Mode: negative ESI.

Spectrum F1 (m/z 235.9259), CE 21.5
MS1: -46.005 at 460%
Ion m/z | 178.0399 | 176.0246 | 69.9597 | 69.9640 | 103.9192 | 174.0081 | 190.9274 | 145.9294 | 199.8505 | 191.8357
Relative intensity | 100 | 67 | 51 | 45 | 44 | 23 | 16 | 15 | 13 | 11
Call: Likely inorganic or metal-containing ion. This scan alone may not settle the call. tR 6.6 min.

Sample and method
Species: Solanum lycopersicum
Instrument: Thermo Q Exactive Plus Orbitrap
Run details: extract: isopropanol/chloroform/methanol lipid extraction; strain: Moneymaker; method: C30 reversed phase, negative mode; treatment: control (no waterlogging); material: roots; chromatography: Reversed phase; Thermo Accucore C30 (150 x 2.1mm,2.6um)
Data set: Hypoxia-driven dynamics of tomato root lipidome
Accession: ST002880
